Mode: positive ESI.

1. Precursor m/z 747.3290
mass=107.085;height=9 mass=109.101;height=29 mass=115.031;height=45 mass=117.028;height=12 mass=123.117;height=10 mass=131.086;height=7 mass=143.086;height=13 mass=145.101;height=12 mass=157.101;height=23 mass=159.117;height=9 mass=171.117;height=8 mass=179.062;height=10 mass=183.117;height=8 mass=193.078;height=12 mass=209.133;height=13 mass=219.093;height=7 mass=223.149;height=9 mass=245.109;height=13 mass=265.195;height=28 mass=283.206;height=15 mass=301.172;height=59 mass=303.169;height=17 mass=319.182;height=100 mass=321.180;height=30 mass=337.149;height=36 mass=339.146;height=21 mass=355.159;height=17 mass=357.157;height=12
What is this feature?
Small ions: 123.117 C9H15+, 109.101 C8H13+, 107.085 C8H11+. Formula: undetermined. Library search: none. RT 12.2 min.

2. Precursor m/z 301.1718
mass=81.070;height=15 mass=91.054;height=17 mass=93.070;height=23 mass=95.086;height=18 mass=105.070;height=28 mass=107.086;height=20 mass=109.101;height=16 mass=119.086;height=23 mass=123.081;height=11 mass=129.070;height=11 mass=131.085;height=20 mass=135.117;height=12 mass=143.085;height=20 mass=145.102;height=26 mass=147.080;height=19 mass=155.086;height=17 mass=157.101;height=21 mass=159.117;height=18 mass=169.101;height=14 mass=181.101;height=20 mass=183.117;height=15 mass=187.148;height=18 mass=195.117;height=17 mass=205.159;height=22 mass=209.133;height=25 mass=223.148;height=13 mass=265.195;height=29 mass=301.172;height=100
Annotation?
Losses from the precursor: HCl to 265.195. Small ions: 135.117 C10H15+, 129.070 C10H9+, 119.086 C9H11+, 109.101 C8H13+, 107.086 C8H11+, 105.070 C8H9+, 95.086 C7H11+, 93.070 C7H9+, 91.054 C7H7+, 81.070 C6H9+. Ranked ion formulas (unconfirmed): C20H26Cl+ (score 0.20, explains 90%). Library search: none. RT 12.2 min.

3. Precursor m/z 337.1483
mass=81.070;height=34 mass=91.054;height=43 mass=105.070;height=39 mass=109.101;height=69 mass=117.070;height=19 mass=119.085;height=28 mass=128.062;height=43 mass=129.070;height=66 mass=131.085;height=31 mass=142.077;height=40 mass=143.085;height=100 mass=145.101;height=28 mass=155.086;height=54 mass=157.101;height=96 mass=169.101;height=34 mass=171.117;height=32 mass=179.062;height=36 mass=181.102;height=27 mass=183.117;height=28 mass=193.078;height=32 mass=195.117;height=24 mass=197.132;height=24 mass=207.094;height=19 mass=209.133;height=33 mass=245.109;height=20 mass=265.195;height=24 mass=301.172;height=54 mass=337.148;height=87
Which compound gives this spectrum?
Losses from the precursor: HCl to 301.172. Small ions: 129.070 C10H9+, 119.085 C9H11+, 117.070 C9H9+, 109.101 C8H13+, 105.070 C8H9+, 91.054 C7H7+, 81.070 C6H9+. Ranked ion formulas (unconfirmed): C18H26ClN2S+ (score 0.09, explains 100%). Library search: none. RT 12.2 min.

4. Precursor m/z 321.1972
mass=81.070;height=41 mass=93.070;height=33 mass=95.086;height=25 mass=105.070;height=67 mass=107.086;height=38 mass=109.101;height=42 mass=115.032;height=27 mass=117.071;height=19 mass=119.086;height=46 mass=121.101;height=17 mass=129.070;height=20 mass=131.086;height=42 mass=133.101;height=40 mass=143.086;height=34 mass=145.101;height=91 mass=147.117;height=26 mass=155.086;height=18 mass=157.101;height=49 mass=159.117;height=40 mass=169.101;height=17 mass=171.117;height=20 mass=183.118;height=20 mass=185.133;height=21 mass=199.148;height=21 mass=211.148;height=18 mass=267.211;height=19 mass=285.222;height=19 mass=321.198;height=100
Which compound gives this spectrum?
Losses from the precursor: HCl to 285.222. Small ions: 129.070 C10H9+, 119.086 C9H11+, 117.071 C9H9+, 109.101 C8H13+, 107.086 C8H11+, 105.070 C8H9+, 95.086 C7H11+, 93.070 C7H9+, 81.070 C6H9+. Ranked ion formulas (unconfirmed): C20H30ClO+ (score 0.32, explains 96%); C21H25N2O+ (score 0.12, explains 96%). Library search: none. RT 12.3 min.

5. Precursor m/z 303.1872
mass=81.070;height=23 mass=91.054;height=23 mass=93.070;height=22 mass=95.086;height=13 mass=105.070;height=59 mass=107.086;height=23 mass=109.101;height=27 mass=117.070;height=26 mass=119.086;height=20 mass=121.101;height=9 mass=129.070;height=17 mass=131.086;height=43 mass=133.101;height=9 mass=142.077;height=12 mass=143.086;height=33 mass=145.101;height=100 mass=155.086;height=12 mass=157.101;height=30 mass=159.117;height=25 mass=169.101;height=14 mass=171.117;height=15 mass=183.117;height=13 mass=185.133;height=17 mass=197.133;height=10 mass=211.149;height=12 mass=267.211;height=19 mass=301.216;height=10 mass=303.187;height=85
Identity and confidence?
Losses from the precursor: HCl to 267.211. Small ions: 129.070 C10H9+, 119.086 C9H11+, 117.070 C9H9+, 109.101 C8H13+, 107.086 C8H11+, 105.070 C8H9+, 95.086 C7H11+, 93.070 C7H9+, 91.054 C7H7+, 81.070 C6H9+. Ranked ion formulas (unconfirmed): C20H28Cl+ (score 0.34, explains 100%). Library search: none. RT 12.3 min.

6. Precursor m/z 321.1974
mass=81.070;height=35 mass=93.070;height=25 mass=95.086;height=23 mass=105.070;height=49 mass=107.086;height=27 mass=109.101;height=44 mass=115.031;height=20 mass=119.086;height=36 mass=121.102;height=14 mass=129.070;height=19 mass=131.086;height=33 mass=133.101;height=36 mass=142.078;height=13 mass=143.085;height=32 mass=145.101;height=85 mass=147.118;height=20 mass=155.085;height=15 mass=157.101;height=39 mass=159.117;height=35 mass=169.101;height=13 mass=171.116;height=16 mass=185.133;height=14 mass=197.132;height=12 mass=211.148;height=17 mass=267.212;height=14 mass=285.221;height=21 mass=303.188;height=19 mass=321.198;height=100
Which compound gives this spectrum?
Losses from the precursor: H2O to 303.188, HCl to 285.221. Small ions: 129.070 C10H9+, 119.086 C9H11+, 109.101 C8H13+, 107.086 C8H11+, 105.070 C8H9+, 95.086 C7H11+, 93.070 C7H9+, 81.070 C6H9+. Ranked ion formulas (unconfirmed): C20H30ClO+ (score 0.33, explains 96%); C21H25N2O+ (score 0.13, explains 88%). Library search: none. RT 12.3 min.

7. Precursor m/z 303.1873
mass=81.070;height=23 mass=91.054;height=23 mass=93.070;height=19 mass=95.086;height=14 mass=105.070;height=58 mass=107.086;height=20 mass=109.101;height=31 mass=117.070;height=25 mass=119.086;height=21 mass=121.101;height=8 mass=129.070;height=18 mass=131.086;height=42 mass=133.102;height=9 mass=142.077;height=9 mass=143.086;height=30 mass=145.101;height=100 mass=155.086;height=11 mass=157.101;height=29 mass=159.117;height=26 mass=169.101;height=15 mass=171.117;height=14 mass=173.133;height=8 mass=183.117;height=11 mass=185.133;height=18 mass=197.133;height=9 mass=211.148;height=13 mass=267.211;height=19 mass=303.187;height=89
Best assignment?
Losses from the precursor: HCl to 267.211. Small ions: 129.070 C10H9+, 119.086 C9H11+, 117.070 C9H9+, 109.101 C8H13+, 107.086 C8H11+, 105.070 C8H9+, 95.086 C7H11+, 93.070 C7H9+, 91.054 C7H7+, 81.070 C6H9+. Ranked ion formulas (unconfirmed): C20H28Cl+ (score 0.35, explains 100%). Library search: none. RT 12.3 min.

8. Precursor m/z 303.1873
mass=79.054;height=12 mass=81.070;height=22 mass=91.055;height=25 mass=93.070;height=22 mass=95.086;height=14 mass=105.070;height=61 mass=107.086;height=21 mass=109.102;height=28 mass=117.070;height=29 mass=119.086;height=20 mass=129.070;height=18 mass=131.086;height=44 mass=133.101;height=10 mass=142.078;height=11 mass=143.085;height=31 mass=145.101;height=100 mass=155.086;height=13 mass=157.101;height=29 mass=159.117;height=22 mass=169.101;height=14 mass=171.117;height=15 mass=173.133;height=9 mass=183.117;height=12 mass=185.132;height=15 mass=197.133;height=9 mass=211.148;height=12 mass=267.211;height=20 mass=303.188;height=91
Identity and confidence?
Losses from the precursor: HCl to 267.211. Small ions: 129.070 C10H9+, 119.086 C9H11+, 117.070 C9H9+, 109.102 C8H13+, 107.086 C8H11+, 105.070 C8H9+, 95.086 C7H11+, 93.070 C7H9+, 91.055 C7H7+, 81.070 C6H9+, 79.054 C6H7+. Ranked ion formulas (unconfirmed): C20H28Cl+ (score 0.28, explains 100%). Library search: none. RT 12.3 min.

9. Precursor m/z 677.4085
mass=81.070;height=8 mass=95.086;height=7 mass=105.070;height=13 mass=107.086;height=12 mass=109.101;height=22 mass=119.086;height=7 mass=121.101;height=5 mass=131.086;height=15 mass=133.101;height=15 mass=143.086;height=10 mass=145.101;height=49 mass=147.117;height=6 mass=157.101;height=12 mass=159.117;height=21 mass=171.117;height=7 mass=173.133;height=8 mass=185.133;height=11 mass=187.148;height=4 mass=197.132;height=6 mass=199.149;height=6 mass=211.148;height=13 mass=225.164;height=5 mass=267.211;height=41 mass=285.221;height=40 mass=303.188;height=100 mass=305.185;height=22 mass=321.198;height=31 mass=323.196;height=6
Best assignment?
Small ions: 119.086 C9H11+, 109.101 C8H13+, 107.086 C8H11+, 105.070 C8H9+, 95.086 C7H11+, 81.070 C6H9+. Formula: undetermined. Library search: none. RT 12.4 min.

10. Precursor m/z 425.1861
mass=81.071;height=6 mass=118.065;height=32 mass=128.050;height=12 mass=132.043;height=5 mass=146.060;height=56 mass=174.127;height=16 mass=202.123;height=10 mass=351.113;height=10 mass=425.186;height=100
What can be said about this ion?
Ion formula probably C27H25N2O3+. Estimated probability 0.51. RT 12.4 min.
Peak assignments: 425.186 C27H25N2O3+ precursor | 351.113 C23H15N2O2+ (C4H10O lost) | 202.123 C13H16NO+ | 174.127 C12H16N+ | 146.060 C9H8NO+ | 128.050 C9H6N+ | 118.065 C8H8N+ | 81.071 C6H9+

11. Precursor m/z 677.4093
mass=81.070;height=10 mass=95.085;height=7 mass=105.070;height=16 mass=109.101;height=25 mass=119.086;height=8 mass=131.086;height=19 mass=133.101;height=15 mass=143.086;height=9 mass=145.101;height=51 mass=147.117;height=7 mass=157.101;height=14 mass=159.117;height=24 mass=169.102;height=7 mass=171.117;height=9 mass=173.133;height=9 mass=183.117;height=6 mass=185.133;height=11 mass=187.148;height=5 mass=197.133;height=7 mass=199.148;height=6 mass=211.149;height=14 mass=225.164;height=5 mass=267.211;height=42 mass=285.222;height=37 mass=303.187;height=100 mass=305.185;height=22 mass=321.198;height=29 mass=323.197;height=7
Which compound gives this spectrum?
Small ions: 119.086 C9H11+, 109.101 C8H13+, 105.070 C8H9+, 95.085 C7H11+, 81.070 C6H9+. Formula: undetermined. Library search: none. RT 12.4 min.

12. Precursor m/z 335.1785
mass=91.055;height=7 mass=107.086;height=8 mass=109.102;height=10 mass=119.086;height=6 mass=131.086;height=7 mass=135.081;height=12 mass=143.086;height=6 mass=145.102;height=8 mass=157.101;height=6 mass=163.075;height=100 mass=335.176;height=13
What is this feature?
Small ions: 135.081 C9H11O+, 119.086 C9H11+, 109.102 C8H13+, 107.086 C8H11+, 91.055 C7H7+. Formula: undetermined. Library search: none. RT 13.1 min.

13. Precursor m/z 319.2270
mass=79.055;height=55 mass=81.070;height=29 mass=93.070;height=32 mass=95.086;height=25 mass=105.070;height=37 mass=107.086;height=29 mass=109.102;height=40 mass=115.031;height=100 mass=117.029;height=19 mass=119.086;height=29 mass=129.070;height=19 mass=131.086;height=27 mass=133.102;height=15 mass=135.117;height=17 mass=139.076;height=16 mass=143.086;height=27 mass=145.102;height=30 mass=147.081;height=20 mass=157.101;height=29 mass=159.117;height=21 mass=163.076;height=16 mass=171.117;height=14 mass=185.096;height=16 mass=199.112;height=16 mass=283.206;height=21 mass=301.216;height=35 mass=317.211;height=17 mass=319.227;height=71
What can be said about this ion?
Composition C20H31O3+; not identified further. Estimated probability 1.00. RT 13.2 min.
Possible structures for C20H32O4 [M+H-H2O]+ (probability): Prostaglandin F2-alpha 1,15-lactone, CCCCCC1C=CC2C(O)CC(O)C2CC=CCCCC(=O)O1: 6% | PGB1, CCCCCC(O)C=CC1=C(CCCCCCC(=O)O)C(=O)CC1: 4% | something else: 90%
Peak assignments: 319.227 C20H31O3+ precursor | 301.216 C20H29O2+ (H2O lost) | 283.206 C20H27O+ (2 H2O lost) | 163.076 C10H11O2+ | 147.081 C10H11O+ | 139.076 C8H11O2+ | 135.117 C10H15+ | 129.070 C10H9+ | 119.086 C9H11+ | 109.102 C8H13+ | 107.086 C8H11+ | 105.070 C8H9+ | 95.086 C7H11+ | 93.070 C7H9+ | 81.070 C6H9+ | 79.055 C6H7+

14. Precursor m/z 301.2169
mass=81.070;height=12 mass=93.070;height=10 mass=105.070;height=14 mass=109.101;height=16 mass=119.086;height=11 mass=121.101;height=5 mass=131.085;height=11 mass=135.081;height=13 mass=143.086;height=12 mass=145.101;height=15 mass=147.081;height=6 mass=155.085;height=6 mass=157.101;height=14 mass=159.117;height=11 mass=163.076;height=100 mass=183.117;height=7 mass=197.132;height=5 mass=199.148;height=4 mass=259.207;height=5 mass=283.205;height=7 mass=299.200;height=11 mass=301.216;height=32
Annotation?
Ion formula probably C20H29O2+. Estimated probability 0.81. RT 13.5 min.
Peak assignments: 301.216 C20H29O2+ precursor | 283.205 C20H27O+ (H2O lost) | 259.207 C18H27O+ (C2H2O lost) | 163.076 C10H11O2+ | 147.081 C10H11O+ | 135.081 C9H11O+ | 119.086 C9H11+ | 109.101 C8H13+ | 105.070 C8H9+ | 93.070 C7H9+ | 81.070 C6H9+

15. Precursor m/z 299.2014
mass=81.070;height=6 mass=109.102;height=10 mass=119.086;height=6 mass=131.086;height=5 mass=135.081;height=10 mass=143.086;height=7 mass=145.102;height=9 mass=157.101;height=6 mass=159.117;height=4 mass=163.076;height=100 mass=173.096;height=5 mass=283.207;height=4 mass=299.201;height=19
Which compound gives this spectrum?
Small ions: 135.081 C9H11O+, 119.086 C9H11+, 109.102 C8H13+, 81.070 C6H9+. Ranked ion formulas (unconfirmed): C20H27O2+ (score 0.38, explains 89%). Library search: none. RT 13.6 min.

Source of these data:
Acquired on: impact II
Preparation in this study: Organic extracts (MeOH; BuOH and EtOAc fractions of Dichothrix) analyzed by LC-MS/MS on a Bruker impact II.
Run type: standard
Material: dictyol B
Title: Sea Urchin Feeding studies
MassIVE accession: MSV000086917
